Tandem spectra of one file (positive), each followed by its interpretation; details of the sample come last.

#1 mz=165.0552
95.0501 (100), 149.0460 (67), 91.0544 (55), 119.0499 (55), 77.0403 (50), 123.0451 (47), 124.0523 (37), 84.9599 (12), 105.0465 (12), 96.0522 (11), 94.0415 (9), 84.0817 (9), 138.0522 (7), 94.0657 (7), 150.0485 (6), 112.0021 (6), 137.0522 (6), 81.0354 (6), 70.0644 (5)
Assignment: Tentative composition C9H9O3+. Confidence 0.78. It comes off at 19 s.
Assigned peaks: 91.0544 C7H7+ loss of C2H2O3 | 95.0501 C6H7O+ loss of C3H2O2 | 119.0499 C8H7O+ loss of CH2O2 | 123.0451 C7H7O2+ loss of C2H2O | 124.0523 C7H8O2+•

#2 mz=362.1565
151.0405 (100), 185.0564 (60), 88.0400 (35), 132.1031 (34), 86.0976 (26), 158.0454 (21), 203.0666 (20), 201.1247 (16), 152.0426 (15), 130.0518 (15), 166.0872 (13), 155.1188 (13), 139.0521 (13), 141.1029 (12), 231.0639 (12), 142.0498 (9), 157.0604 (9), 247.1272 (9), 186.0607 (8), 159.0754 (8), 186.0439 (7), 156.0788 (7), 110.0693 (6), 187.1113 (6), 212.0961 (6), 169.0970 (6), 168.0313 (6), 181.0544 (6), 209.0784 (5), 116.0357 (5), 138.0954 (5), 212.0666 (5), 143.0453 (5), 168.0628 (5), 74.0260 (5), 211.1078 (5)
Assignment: Likely formula C14H23N3O8 ([M+H]+, ion C14H24N3O8+). Confidence 0.99. It comes off at 44 s.
Ranked candidates for C14H23N3O8 [M+H]+: Asp-Asp-Ile, CCC(C)C(NC(=O)C(CC(=O)O)NC(=O)C(N)CC(=O)O)C(=O)O (0.16) | Asp-Asp-Leu, CC(C)CC(NC(=O)C(CC(=O)O)NC(=O)C(N)CC(=O)O)C(=O)O (0.11) | something else (0.73)
Assigned peaks: 86.0976 C5H12N+ | 88.0400 C3H6NO2+ | 132.1031 C6H14NO2+ | 141.1029 C7H13N2O+ | 142.0498 C6H8NO3+ | 143.0453 C5H7N2O3+ | 151.0405 C8H7O3+ | 155.1188 C8H15N2O+ | 158.0454 C6H8NO4+ | 166.0872 C9H12NO2+ | 168.0628 C3H10N3O5+ | 169.0970 C8H13N2O2+ | 185.0564 C7H9N2O4+ | 201.1247 C9H17N2O3+ | 203.0666 C7H11N2O5+ | 209.0784 C6H13N2O6+ | 211.1078 C10H15N2O3+ | 212.0666 C8H10N3O4+ | 231.0639 C11H9N3O3+•

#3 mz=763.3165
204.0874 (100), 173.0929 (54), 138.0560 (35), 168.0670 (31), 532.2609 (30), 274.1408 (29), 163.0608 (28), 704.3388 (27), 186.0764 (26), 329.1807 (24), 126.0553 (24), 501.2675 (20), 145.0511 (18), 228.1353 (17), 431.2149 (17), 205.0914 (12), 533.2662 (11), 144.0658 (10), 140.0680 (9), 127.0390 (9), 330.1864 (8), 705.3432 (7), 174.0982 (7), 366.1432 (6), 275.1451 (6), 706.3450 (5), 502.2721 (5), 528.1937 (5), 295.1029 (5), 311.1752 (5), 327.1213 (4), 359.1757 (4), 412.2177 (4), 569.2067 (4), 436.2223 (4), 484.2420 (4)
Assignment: Low-mass fragments fit 173.0929 C7H13N2O3+, 168.0670 C8H10NO3+, 144.0658 C6H10NO3+, 138.0560 C7H8NO2+. It comes off at 55 s.

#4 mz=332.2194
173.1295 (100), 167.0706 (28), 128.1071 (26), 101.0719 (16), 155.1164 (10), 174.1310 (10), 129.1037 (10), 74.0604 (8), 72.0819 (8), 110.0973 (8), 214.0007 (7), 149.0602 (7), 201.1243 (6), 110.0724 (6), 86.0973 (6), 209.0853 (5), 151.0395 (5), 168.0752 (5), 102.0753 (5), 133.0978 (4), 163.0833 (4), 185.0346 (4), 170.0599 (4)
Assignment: Likely formula C15H29N3O5 ([M+H]+, ion C15H30N3O5+). Confidence 0.94. It comes off at 122 s.
Ranked candidates for C15H29N3O5 [M+H]+: Thr-Val-Leu, CC(C)CC(NC(=O)C(NC(=O)C(N)C(C)O)C(C)C)C(=O)O (0.21) | Thr-Val-Ile, CCC(C)C(NC(=O)C(NC(=O)C(N)C(C)O)C(C)C)C(=O)O (0.09) | something else (0.70)
Assigned peaks: 72.0819 C4H10N+ | 74.0604 C3H8NO+ | 86.0973 C5H12N+ | 101.0719 C4H9N2O+ | 110.0724 C5H8N3+ | 110.0973 C7H12N+ | 128.1071 C7H14NO+ | 129.1037 C6H13N2O+ | 133.0978 C5H13N2O2+ | 149.0602 C9H9O2+ | 151.0395 C8H7O3+ | 167.0706 C9H11O3+ | 170.0599 C11H8NO+ | 173.1295 C8H17N2O2+ | 201.1243 C9H17N2O3+

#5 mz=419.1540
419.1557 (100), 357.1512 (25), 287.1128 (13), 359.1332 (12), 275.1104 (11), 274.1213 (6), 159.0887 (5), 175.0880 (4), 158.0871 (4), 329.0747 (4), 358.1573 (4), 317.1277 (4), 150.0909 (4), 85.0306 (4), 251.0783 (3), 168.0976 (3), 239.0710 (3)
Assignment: The ion is C16H28NaO11+. A better scan would help confirm this. It comes off at 124 s.

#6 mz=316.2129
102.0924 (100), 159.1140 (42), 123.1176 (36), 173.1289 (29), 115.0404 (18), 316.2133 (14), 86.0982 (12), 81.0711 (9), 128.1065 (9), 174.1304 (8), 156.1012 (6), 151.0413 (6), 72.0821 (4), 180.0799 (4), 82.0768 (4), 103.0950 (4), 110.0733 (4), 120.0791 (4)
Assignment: Likely formula C16H29NO5 ([M+H]+, ion C16H30NO5+). A better scan would help confirm this. Confidence 0.85. It comes off at 134 s.
Ranked candidates for C16H29NO5 [M+H]+: COC(=O)CCC(=O)OCCN1C(C)(C)CC(O)CC1(C)C (0.09) | CC1(C)CC(OC(=O)CCCC(=O)O)CC(C)(C)N1CCO (in silico) (0.03) | something else (0.88)
Assigned peaks: 81.0711 C6H9+ | 102.0924 C5H12NO+ | 115.0404 C5H7O3+ | 123.1176 C9H15+ | 316.2133 C16H30NO5+ (precursor)

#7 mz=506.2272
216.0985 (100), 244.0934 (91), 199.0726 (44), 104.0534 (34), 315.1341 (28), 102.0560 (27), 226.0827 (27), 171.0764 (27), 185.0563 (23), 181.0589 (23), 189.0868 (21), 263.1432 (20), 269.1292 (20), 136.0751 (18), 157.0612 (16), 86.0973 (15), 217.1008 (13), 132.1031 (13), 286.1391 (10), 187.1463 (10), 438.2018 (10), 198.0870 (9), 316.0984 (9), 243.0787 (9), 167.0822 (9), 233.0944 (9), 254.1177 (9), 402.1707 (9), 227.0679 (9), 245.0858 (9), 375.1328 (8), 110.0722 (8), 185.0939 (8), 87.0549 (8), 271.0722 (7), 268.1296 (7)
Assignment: Low-mass fragments fit 171.0764 C7H11N2O3+, 157.0612 C6H9N2O3+, 132.1031 C6H14NO2+, 102.0560 C4H8NO2+, 87.0549 C3H7N2O+, 86.0973 C5H12N+. It comes off at 162 s.

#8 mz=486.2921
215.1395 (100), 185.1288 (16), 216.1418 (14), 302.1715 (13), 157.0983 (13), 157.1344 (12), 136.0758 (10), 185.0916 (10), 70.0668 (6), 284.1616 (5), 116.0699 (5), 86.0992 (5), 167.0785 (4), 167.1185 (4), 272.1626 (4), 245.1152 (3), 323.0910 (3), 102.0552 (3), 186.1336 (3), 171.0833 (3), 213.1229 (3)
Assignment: Likely formula C22H39N5O7 ([M+H]+, ion C22H40N5O7+). Class: Polypeptides. Confidence 0.84. It comes off at 163 s.
Assigned peaks: 136.0758 C8H10NO+ | 157.0983 C7H13N2O2+ | 157.1344 C8H17N2O+ | 167.1185 C9H15N2O+ | 185.1288 C9H17N2O2+ | 215.1395 C10H19N2O3+ | 272.1626 C12H22N3O4+ | 284.1616 C13H22N3O4+ | 302.1715 C13H24N3O5+

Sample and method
Species: Mus musculus
Acquired on: maXis
This injection: method: C18 reverse phase, positive ESI, Bruker maXis Impact; extract: 50% methanol; health: healthy; material: feces; treatment: Salmonella infection; time: day 0; sex: female
Study: SEED - Mouse Fecal Samples
